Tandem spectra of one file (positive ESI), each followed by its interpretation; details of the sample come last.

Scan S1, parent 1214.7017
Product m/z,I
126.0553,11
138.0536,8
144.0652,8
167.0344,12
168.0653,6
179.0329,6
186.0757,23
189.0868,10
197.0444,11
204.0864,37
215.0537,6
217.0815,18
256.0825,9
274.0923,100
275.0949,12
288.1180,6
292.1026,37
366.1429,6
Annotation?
Fragments with one fitting formula: 168.0653 C8H10NO3+, 144.0652 C6H10NO3+. Retention 3.9 min.

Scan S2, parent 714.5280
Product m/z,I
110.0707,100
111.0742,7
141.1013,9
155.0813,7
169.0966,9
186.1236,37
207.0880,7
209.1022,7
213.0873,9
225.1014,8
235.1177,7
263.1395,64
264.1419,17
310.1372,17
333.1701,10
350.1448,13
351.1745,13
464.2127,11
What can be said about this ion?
Fragments with one fitting formula: 169.0966 C8H13N2O2+, 155.0813 C7H11N2O2+, 110.0707 C5H8N3+. Retention 1.9 min.

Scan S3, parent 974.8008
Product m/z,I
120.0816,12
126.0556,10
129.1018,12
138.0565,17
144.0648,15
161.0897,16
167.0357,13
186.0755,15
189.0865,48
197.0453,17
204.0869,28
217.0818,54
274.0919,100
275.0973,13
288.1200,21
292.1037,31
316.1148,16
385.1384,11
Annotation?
Fragments with one fitting formula: 144.0648 C6H10NO3+, 129.1018 C6H13N2O+. Retention 4.0 min.

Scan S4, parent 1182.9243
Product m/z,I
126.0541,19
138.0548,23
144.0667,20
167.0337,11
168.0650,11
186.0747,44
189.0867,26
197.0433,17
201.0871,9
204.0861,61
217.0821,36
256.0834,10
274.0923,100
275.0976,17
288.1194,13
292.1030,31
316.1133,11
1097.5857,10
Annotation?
Fragments with one fitting formula: 168.0650 C8H10NO3+, 138.0548 C7H8NO2+. Retention 3.9 min.

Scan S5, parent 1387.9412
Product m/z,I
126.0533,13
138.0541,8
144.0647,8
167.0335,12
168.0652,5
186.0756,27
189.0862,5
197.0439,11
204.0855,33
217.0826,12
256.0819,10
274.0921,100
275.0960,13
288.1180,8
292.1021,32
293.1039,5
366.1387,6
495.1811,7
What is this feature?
Fragments with one fitting formula: 168.0652 C8H10NO3+, 144.0647 C6H10NO3+. Retention 3.9 min.

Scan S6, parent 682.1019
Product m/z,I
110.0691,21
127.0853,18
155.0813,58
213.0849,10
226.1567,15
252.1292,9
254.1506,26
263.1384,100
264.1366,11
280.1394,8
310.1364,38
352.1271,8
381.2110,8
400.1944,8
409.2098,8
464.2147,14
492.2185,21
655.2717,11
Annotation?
Fragments with one fitting formula: 155.0813 C7H11N2O2+. Retention 2.3 min.

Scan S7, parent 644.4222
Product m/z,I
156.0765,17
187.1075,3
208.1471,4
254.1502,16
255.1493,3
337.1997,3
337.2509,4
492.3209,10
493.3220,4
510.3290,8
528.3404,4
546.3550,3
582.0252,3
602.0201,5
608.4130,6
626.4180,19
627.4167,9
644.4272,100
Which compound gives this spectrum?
Fragments with one fitting formula: 156.0765 C6H10N3O2+. Retention 4.0 min.

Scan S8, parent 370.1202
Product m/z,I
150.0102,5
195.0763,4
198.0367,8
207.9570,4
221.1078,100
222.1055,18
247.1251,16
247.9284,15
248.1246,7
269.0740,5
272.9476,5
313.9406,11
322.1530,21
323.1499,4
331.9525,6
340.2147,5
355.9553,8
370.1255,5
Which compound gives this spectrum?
Ranked ion formulas (unconfirmed): C16H21FN3O4S+, score 0.92. Top candidate: [M+H]+ of C16H20FN3O4S. Assuming C16H21FN3O4S+: main product ions: 247.1251 C14H19N2S+, 221.1078 C12H14FN2O+, 198.0367 C12H8NS+. Retention 2.2 min.

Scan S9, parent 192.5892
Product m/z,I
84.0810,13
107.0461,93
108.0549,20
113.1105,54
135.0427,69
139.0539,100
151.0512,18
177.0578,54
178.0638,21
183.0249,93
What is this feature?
Unknown. Retention 2.9 min.

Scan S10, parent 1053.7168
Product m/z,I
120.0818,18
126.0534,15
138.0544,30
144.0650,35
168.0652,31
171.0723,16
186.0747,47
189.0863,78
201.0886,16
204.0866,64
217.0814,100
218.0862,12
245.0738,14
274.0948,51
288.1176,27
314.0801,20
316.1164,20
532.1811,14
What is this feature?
Fragments with one fitting formula: 168.0652 C8H10NO3+, 144.0650 C6H10NO3+, 138.0544 C7H8NO2+. Retention 3.9 min.

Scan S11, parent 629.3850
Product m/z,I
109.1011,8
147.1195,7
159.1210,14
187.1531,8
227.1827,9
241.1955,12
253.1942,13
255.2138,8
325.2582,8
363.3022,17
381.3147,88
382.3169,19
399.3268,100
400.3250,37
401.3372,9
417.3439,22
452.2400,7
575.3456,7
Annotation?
Tentative composition C33H57O11+. This spectrum alone may not be enough to confirm it. Retention 4.7 min.

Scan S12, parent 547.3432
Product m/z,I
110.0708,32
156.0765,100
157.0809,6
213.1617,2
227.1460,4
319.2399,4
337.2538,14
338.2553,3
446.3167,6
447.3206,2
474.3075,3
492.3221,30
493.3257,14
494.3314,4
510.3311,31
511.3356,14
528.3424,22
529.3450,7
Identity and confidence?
Fragments with one fitting formula: 156.0765 C6H10N3O2+, 110.0708 C5H8N3+. Retention 3.5 min.

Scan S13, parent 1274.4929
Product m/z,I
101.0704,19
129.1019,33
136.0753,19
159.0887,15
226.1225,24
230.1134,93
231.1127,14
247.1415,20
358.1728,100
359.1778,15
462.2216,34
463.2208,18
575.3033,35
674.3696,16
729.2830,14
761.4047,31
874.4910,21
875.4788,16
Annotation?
Fragments with one fitting formula: 136.0753 C8H10NO+, 129.1019 C6H13N2O+, 101.0704 C4H9N2O+. Retention 4.4 min.

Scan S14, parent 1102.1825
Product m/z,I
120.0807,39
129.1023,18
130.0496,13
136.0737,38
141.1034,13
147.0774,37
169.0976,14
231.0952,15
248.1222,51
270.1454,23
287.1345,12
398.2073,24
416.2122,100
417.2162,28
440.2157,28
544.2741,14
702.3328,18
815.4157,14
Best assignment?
Fragments with one fitting formula: 130.0496 C5H8NO3+, 129.1023 C6H13N2O+, 120.0807 C8H10N+. Retention 4.7 min.

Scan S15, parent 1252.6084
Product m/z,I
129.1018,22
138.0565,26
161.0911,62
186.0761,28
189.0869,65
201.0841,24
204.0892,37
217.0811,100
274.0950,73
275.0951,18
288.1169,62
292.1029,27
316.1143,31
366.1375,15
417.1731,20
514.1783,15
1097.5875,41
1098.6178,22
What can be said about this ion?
Fragments with one fitting formula: 161.0911 C6H13N2O3+, 129.1018 C6H13N2O+. Retention 4.0 min.

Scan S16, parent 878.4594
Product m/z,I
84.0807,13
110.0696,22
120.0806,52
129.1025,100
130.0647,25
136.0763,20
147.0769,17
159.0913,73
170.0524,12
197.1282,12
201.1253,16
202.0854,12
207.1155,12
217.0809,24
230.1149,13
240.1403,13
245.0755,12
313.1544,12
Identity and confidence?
Fragments with one fitting formula: 159.0913 C10H11N2+, 130.0647 C9H8N+, 120.0806 C8H10N+, 84.0807 C5H10N+. Retention 4.7 min.

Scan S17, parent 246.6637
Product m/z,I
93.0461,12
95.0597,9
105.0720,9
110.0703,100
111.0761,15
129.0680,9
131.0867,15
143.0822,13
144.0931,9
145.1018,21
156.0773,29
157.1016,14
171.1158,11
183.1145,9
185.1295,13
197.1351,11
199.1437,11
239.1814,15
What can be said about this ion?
No confident match or formula. Retention 3.5 min.

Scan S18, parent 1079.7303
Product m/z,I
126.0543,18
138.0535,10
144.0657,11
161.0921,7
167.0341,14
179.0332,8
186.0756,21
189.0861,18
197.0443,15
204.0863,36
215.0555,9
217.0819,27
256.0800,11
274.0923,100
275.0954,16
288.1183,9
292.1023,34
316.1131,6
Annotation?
Fragments with one fitting formula: 161.0921 C6H13N2O3+, 144.0657 C6H10NO3+, 126.0543 C6H8NO2+. Retention 3.9 min.

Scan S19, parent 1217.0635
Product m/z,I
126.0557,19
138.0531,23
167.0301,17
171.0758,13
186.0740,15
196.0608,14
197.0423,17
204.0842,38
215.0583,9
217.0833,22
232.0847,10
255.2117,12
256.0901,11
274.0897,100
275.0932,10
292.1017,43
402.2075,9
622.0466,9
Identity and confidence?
Fragments with one fitting formula: 171.0758 C7H11N2O3+. Retention 3.6 min.

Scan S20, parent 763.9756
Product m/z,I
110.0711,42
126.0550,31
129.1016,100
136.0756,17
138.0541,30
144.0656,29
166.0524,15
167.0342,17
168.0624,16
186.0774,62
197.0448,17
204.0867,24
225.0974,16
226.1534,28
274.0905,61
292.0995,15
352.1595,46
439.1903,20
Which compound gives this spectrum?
Fragments with one fitting formula: 144.0656 C6H10NO3+, 136.0756 C8H10NO+, 129.1016 C6H13N2O+, 126.0550 C6H8NO2+, 110.0711 C5H8N3+. Retention 2.1 min.

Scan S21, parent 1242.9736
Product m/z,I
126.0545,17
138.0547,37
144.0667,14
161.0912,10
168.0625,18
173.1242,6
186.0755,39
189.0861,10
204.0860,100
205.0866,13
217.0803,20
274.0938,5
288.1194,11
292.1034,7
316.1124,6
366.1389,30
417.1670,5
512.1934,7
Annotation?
Fragments with one fitting formula: 161.0912 C6H13N2O3+, 138.0547 C7H8NO2+, 126.0545 C6H8NO2+. Retention 3.8 min.

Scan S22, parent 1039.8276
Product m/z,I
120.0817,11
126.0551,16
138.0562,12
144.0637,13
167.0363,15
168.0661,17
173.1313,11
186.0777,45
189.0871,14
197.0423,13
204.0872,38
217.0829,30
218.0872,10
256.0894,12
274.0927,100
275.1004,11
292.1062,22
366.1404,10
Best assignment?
Fragments with one fitting formula: 173.1313 C13H17+, 126.0551 C6H8NO2+. Retention 4.0 min.

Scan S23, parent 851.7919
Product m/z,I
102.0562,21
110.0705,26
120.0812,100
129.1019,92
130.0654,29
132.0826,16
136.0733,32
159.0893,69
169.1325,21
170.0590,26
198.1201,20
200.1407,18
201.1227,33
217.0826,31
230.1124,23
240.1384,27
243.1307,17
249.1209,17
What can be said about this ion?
Fragments with one fitting formula: 129.1019 C6H13N2O+, 110.0705 C5H8N3+. Retention 4.7 min.

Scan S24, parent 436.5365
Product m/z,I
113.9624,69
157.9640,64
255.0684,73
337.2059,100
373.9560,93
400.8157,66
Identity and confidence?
Reads as inorganic or metal-containing ion. Retention 1.0 min.

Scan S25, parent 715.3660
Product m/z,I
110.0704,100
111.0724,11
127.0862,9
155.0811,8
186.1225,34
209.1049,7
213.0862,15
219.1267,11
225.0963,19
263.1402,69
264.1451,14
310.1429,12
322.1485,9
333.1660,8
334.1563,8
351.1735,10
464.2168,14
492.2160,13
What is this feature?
Fragments with one fitting formula: 155.0811 C7H11N2O2+, 127.0862 C6H11N2O+, 110.0704 C5H8N3+. Retention 2.0 min.

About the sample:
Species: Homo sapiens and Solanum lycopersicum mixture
Acquired on: maXis
Material: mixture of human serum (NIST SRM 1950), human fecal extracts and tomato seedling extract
Extract: 70/30 methanol/water, SPE Oasis HLB
Serum percent: 100
Data set: Gradient benchmark dataset for ordination methods (q-TOF data only)
Keywords: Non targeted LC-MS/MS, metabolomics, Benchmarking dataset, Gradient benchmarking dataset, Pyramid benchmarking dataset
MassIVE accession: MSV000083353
